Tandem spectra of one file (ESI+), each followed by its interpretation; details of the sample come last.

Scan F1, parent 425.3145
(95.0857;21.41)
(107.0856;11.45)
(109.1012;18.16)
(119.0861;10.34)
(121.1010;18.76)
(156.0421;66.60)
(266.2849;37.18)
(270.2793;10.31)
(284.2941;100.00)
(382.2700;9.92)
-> By mass alone: 121.1010 C9H13+, 119.0861 C9H11+, 109.1012 C8H13+, 107.0856 C8H11+, 95.0857 C7H11+. tR 555 s.

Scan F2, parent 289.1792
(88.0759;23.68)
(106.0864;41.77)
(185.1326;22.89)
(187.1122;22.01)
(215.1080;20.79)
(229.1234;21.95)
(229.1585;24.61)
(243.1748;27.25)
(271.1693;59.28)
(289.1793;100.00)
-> By mass alone: 88.0759 C4H10NO+. tR 579 s.

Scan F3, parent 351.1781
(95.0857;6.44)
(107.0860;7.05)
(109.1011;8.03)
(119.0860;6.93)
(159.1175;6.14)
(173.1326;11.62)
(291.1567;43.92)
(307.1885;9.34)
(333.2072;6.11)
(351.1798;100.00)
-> By mass alone: 173.1326 C13H17+, 119.0860 C9H11+, 109.1011 C8H13+, 107.0860 C8H11+, 95.0857 C7H11+. tR 569 s.

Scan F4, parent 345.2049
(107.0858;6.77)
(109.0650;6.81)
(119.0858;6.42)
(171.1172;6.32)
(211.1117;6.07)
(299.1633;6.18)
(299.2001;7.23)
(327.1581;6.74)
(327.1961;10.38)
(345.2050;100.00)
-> By mass alone: 119.0858 C9H11+, 109.0650 C7H9O+, 107.0858 C8H11+. tR 562 s.

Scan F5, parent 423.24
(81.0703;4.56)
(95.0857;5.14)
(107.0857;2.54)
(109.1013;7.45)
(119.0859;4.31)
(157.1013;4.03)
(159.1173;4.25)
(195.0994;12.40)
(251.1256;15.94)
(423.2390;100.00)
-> By mass alone: 119.0859 C9H11+, 109.1013 C8H13+, 107.0857 C8H11+, 95.0857 C7H11+, 81.0703 C6H9+. tR 562 s.

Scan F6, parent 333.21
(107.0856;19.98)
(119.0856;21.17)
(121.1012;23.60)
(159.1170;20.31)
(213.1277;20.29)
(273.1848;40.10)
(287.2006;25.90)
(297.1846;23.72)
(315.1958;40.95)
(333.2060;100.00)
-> By mass alone: 121.1012 C9H13+, 119.0856 C9H11+, 107.0856 C8H11+. tR 555 s.

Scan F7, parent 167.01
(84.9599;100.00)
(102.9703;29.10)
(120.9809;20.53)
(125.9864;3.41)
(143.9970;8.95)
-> Likely calcium adduct ion: CaC3H8N2O2Na+. Estimated probability 0.86. tR 544 s.

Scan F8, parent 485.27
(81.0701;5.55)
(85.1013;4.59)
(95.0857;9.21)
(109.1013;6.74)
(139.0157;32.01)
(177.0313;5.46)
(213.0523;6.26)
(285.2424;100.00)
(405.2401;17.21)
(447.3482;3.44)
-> By mass alone: 109.1013 C8H13+, 95.0857 C7H11+, 81.0701 C6H9+. tR 580 s.

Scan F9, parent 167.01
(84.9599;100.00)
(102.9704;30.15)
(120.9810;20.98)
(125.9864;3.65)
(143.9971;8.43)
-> Likely calcium adduct ion: CaC3H8N2O2Na+. Estimated probability 0.86. tR 565 s.

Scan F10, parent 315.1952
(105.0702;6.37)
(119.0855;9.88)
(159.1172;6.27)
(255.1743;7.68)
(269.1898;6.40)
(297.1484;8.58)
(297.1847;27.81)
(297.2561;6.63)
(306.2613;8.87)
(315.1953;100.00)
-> By mass alone: 119.0855 C9H11+, 105.0702 C8H9+. tR 566 s.

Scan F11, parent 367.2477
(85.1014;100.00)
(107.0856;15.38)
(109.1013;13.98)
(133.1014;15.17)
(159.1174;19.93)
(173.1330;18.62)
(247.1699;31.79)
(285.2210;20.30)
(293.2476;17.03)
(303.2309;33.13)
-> By mass alone: 173.1330 C13H17+, 109.1013 C8H13+, 107.0856 C8H11+, 85.1014 C6H13+. tR 578 s.

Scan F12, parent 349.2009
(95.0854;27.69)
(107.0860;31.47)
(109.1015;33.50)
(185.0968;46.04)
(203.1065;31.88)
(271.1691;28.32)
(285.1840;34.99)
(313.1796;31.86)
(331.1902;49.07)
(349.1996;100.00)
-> By mass alone: 109.1015 C8H13+, 107.0860 C8H11+, 95.0854 C7H11+. tR 553 s.

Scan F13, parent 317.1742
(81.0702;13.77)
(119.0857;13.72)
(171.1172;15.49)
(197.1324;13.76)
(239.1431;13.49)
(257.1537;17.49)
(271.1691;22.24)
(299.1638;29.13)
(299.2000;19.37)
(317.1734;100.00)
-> By mass alone: 119.0857 C9H11+, 81.0702 C6H9+. tR 553 s.

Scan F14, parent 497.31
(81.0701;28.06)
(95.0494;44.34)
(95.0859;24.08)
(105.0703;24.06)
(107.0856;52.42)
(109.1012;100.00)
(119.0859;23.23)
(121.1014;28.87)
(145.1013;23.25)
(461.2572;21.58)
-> By mass alone: 121.1014 C9H13+, 119.0859 C9H11+, 109.1012 C8H13+, 107.0856 C8H11+, 105.0703 C8H9+, 95.0859 C7H11+, 95.0494 C6H7O+, 81.0701 C6H9+. tR 580 s.

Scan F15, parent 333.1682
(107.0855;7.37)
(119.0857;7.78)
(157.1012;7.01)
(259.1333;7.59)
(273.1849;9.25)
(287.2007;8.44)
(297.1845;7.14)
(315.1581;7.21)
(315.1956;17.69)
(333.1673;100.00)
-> By mass alone: 119.0857 C9H11+, 107.0855 C8H11+. tR 554 s.

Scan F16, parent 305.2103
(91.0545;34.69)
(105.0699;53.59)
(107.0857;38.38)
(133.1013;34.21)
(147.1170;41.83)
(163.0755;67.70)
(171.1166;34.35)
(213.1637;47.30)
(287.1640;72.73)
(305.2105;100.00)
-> By mass alone: 147.1170 C11H15+, 107.0857 C8H11+, 105.0699 C8H9+, 91.0545 C7H7+. Commonly read as 91.0545 (benzyl or tropylium), though other structures fit. tR 549 s.

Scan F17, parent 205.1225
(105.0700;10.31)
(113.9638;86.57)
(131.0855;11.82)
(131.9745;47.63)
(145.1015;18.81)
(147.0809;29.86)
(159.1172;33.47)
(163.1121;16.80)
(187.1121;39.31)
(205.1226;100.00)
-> By mass alone: 163.1121 C11H15O+, 131.0855 C10H11+, 105.0700 C8H9+. tR 574 s.

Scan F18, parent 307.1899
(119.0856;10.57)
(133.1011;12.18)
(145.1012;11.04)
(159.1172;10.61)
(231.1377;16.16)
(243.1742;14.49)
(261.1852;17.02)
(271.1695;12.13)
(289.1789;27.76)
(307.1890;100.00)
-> By mass alone: 119.0856 C9H11+. tR 557 s.

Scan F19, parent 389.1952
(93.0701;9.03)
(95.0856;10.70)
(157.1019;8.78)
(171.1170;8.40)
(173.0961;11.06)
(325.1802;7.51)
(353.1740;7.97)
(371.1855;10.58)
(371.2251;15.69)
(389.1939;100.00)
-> By mass alone: 95.0856 C7H11+, 93.0701 C7H9+. tR 560 s.

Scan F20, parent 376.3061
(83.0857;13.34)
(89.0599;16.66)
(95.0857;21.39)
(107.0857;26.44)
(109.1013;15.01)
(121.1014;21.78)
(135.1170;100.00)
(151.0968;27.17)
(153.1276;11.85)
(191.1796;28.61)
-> By mass alone: 153.1276 C10H17O+, 151.0968 C6H15O4+, 135.1170 C10H15+, 121.1014 C9H13+, 109.1013 C8H13+, 107.0857 C8H11+, 95.0857 C7H11+, 89.0599 C4H9O2+, 83.0857 C6H11+. Commonly read as 89.0599 (polyethylene glycol unit), though other structures fit. tR 580 s.

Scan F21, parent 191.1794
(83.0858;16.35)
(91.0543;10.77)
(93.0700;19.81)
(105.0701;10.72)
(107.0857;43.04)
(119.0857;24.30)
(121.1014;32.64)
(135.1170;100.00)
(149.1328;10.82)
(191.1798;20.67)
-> By mass alone: 149.1328 C11H17+, 135.1170 C10H15+, 121.1014 C9H13+, 119.0857 C9H11+, 107.0857 C8H11+, 105.0701 C8H9+, 93.0700 C7H9+, 91.0543 C7H7+, 83.0858 C6H11+. tR 576 s.

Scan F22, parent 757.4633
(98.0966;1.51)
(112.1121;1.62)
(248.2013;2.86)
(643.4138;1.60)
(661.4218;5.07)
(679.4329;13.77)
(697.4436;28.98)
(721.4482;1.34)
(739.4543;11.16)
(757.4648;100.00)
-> By mass alone: 112.1121 C7H14N+, 98.0966 C6H12N+. tR 563 s.

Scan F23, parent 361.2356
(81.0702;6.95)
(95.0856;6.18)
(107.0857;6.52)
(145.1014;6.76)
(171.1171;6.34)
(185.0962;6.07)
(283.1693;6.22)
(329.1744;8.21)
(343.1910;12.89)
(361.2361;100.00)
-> By mass alone: 107.0857 C8H11+, 95.0856 C7H11+, 81.0702 C6H9+. tR 560 s.

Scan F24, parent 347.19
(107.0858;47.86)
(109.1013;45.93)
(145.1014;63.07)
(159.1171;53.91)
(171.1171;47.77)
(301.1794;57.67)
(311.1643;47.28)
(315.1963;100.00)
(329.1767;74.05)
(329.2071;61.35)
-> By mass alone: 109.1013 C8H13+, 107.0858 C8H11+. tR 574 s.

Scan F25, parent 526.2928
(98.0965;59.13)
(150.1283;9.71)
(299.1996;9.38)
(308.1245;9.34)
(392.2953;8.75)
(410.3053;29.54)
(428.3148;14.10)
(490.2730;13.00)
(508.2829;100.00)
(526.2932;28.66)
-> By mass alone: 150.1283 C10H16N+, 98.0965 C6H12N+. tR 555 s.

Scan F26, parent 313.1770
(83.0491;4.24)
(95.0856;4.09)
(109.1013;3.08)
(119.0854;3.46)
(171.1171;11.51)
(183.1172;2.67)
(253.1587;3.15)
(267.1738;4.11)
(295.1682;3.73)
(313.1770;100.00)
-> By mass alone: 119.0854 C9H11+, 109.1013 C8H13+, 95.0856 C7H11+, 83.0491 C5H7O+. tR 545 s.

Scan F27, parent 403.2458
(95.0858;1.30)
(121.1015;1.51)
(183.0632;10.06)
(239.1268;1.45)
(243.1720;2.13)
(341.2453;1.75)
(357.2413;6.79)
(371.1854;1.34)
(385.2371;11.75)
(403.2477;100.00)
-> By mass alone: 121.1015 C9H13+, 95.0858 C7H11+. tR 578 s.

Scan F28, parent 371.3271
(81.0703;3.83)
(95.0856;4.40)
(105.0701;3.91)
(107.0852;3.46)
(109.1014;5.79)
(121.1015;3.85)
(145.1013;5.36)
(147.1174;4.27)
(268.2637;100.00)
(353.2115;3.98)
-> By mass alone: 109.1014 C8H13+. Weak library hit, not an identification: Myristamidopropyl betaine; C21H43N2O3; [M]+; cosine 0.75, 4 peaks. tR 577 s.

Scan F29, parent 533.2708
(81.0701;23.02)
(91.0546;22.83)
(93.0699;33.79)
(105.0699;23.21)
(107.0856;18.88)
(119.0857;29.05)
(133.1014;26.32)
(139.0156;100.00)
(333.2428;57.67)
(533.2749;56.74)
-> By mass alone: 119.0857 C9H11+, 107.0856 C8H11+, 105.0699 C8H9+, 93.0699 C7H9+, 91.0546 C7H7+, 81.0701 C6H9+. Commonly read as 91.0546 (benzyl or tropylium), though other structures fit. tR 570 s.

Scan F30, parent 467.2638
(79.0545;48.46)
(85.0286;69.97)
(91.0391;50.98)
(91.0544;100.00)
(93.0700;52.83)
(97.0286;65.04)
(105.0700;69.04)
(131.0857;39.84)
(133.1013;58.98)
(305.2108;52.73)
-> By mass alone: 131.0857 C10H11+, 105.0700 C8H9+, 97.0286 C5H5O2+, 93.0700 C7H9+, 91.0544 C7H7+, 91.0391 C3H7O3+, 85.0286 C4H5O2+, 79.0545 C6H7+. Commonly read as 91.0544 (benzyl or tropylium), though other structures fit. tR 549 s.

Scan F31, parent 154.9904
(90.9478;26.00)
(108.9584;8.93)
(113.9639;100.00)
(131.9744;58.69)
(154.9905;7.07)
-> Likely iron adduct ion: FeC4H7N2O+. Estimated probability 0.92. tR 575 s.

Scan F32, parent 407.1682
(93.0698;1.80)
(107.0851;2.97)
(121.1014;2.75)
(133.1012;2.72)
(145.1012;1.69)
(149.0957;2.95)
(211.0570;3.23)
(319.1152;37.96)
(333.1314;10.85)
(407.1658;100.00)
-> By mass alone: 121.1014 C9H13+, 107.0851 C8H11+. tR 547 s.

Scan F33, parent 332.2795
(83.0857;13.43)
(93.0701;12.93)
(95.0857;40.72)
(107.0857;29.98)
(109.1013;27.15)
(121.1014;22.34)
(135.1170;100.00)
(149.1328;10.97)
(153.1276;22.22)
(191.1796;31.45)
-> By mass alone: 121.1014 C9H13+, 109.1013 C8H13+, 107.0857 C8H11+, 95.0857 C7H11+, 93.0701 C7H9+, 83.0857 C6H11+. tR 577 s.

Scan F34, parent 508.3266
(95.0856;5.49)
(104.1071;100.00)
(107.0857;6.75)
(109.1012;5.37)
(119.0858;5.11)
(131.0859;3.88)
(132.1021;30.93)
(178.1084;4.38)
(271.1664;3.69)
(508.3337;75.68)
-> By mass alone: 132.1021 C6H14NO2+, 119.0858 C9H11+, 109.1012 C8H13+, 107.0857 C8H11+, 104.1071 C5H14NO+, 95.0856 C7H11+. Commonly read as 104.1071 (choline), though other structures fit. tR 569 s.

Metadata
Source given for the study: environmental samples
Mass spectrometer: Q Exactive
Material: seawater dissolved organic matter
Extract: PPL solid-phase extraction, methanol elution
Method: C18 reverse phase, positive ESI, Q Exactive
Latitude and longitude as deposited: 34.85 N, 121.50 W
Dataset: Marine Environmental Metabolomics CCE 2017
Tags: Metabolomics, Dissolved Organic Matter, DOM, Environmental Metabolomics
